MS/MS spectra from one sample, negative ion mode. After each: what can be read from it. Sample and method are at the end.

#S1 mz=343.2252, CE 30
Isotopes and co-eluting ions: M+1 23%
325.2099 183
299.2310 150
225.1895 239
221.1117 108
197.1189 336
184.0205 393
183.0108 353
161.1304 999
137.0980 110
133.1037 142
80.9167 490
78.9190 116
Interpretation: Ion formula probably C20H32NaO3-. This ion alone may not settle the call. RT 52 s.

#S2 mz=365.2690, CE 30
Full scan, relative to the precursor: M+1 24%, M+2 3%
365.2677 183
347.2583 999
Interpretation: Likely formula C22H38O4 ([M-H]-, ion C22H37O4-). Likely class: Fatty Acyls. Estimated probability 0.99. RT 53 s.
Peak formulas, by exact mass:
- m/z 347.2583 C22H35O3-
- m/z 365.2677 precursor

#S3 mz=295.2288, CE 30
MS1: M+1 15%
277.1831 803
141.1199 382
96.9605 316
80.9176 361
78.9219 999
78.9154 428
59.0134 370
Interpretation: Ion formula C18H31O3-; adduct and structure open. A better scan would help confirm this. Much of the strong signal is not assigned to this ion. RT 54 s.

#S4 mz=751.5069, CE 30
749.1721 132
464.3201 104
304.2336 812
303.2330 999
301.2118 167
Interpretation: Ion formula probably C42H73NO8P-. The spectrum may be mixed. RT 54 s.

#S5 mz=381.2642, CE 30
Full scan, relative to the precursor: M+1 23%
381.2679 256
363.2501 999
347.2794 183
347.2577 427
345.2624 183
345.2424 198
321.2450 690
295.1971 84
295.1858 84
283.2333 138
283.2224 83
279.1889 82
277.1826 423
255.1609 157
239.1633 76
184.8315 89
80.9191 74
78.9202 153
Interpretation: Ion formula probably C22H37O5-. A better scan would help confirm this. RT 55 s.

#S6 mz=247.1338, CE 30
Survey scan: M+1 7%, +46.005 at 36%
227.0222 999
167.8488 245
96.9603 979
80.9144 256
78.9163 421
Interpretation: Ion formula probably C15H19O3-. Much of the strong signal is not assigned to this ion. RT 56 s.

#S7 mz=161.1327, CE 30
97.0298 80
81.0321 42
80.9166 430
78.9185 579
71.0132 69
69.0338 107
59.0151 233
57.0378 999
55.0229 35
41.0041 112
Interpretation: Ion formula C12H17-; adduct and structure open. May be an in-source fragment. Much of the strong signal is not assigned to this ion. The spectrum may be mixed. RT 56 s.

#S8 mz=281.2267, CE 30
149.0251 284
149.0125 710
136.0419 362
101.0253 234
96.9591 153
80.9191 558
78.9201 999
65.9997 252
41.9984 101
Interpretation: Ion formula probably C21H29-. This ion alone may not settle the call. Much of the strong signal is not assigned to this ion. The spectrum may be mixed. RT 58 s.

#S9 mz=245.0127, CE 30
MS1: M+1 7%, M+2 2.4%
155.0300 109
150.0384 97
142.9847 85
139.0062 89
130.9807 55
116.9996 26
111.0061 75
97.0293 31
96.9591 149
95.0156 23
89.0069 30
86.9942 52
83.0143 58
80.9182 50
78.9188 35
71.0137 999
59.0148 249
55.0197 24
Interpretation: Low-mass fragments fit 83.0143 C4H3O2-, 71.0137 C3H3O2-. Candidate ion formulas, none certain: C9H9O6S- (score 0.46, explains 41%). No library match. RT 60 s.

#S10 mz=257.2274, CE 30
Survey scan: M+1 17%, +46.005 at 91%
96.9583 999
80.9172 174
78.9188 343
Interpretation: Ion formula probably C19H29-. May be an in-source fragment. Much of the strong signal is not assigned to this ion. RT 60 s.

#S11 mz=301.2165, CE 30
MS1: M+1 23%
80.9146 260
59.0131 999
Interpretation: Ion formula probably C20H29O2-. A better scan would help confirm this. Estimated probability 0.82. RT 60 s.
Peak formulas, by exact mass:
- m/z 59.0131 C2H3O2-

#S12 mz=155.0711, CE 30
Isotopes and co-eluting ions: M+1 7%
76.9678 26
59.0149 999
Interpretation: Ion formula C8H11O3-; adduct and structure open. May be an in-source fragment. RT 61 s.

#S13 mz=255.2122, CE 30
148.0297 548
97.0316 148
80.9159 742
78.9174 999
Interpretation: Ion formula C19H27-; adduct and structure open. May be an in-source fragment. The spectrum may be mixed. RT 62 s.

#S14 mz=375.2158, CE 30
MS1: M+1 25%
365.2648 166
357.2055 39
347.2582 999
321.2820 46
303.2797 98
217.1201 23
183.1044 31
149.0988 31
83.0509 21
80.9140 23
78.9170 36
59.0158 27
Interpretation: Ion formula probably C22H31O5-. A better scan would help confirm this. Much of the strong signal is not assigned to this ion. RT 62 s.

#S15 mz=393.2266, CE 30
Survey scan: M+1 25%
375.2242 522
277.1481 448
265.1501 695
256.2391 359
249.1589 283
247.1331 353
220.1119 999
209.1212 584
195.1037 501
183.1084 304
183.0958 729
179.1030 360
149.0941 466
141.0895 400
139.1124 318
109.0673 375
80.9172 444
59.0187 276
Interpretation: No confident formula. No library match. RT 62 s.

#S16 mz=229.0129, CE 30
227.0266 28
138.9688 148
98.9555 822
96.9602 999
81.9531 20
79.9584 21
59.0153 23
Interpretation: Likely inorganic or metal-containing ion. Estimated probability 0.80. RT 62 s.

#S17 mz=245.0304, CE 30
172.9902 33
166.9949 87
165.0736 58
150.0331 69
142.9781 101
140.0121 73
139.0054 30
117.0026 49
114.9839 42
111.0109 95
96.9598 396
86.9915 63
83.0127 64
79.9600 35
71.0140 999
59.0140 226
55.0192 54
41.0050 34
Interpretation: Low-mass fragments fit 71.0140 C3H3O2-, 59.0140 C2H3O2-, 55.0192 C3H3O-. No confident formula. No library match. RT 64 s.

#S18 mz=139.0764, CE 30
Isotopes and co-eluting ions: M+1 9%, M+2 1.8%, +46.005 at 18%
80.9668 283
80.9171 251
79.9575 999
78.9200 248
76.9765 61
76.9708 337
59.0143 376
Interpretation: Likely formula C8H12O2 ([M-H]-, ion C8H11O2-). Much of the strong signal is not assigned to this ion. RT 64 s.

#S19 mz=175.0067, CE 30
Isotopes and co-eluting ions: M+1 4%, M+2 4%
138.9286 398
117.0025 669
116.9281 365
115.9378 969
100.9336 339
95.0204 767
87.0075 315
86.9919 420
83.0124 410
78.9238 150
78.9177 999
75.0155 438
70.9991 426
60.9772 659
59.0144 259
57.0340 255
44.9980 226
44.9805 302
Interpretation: Low-mass fragments fit 59.0144 C2H3O2-, 57.0340 C3H5O-. No confident formula. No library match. RT 64 s.

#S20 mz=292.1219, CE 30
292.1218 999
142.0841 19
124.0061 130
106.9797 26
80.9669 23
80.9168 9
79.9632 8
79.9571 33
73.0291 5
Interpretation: Ion formula probably C12H22NO5S-. A better scan would help confirm this. RT 64 s.

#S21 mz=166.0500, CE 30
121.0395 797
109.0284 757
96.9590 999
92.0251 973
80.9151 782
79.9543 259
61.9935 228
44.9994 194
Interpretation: Ion formula probably C8H8NO3-. This ion alone may not settle the call. Much of the strong signal is not assigned to this ion. RT 66 s.

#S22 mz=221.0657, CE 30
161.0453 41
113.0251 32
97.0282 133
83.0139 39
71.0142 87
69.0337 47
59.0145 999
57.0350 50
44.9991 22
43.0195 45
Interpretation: Ion formula probably C8H13O7-. Estimated probability 0.61. The spectrum may be mixed. RT 66 s.
Candidates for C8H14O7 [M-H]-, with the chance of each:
- CC(=O)OCC(O)C1OC(O)C(O)C1O (10%)
- CC(=O)OCC1OC(O)C(O)C(O)C1O (10%)
- [(2S,3R,5S,6R)-2,3,4,5,6-pentahydroxycyclohexyl] acetate, CC(=O)OC1C(O)C(O)C(O)C(O)C1O (4%)
- CC(=O)OC1OC(C(O)CO)C(O)C1O (3%)
- none of these (73%)
Peak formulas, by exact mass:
- m/z 43.0195 C2H3O-
- m/z 57.0350 C3H5O-
- m/z 59.0145 C2H3O2-
- m/z 69.0337 C4H5O-
- m/z 71.0142 C3H3O2-
- m/z 161.0453 C6H9O5-

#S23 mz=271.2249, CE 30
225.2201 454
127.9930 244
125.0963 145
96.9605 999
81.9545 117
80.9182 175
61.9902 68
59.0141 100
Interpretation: Mass differences fit CH2O2 to 225.2201. Low-mass fragments fit 59.0141 C2H3O2-. No confident formula. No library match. The spectrum may be mixed. RT 66 s.

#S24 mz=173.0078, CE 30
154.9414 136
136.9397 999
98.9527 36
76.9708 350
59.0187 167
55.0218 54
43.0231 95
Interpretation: Likely inorganic or metal-containing ion. Estimated probability 0.80. The spectrum may be mixed. RT 69 s.

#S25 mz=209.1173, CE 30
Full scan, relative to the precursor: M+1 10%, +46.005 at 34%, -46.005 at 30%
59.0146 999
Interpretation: Ion formula probably C12H17O3-. Estimated probability 0.64. RT 69 s.
Peak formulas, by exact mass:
- m/z 59.0146 C2H3O2-

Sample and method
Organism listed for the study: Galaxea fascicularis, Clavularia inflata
MS platform: ABI Sciex 6600 TripleTOF
Time: 72 h
Method: HILIC, negative mode
Material: whole coral holobiont
Treatment: control (27 °C)
Study: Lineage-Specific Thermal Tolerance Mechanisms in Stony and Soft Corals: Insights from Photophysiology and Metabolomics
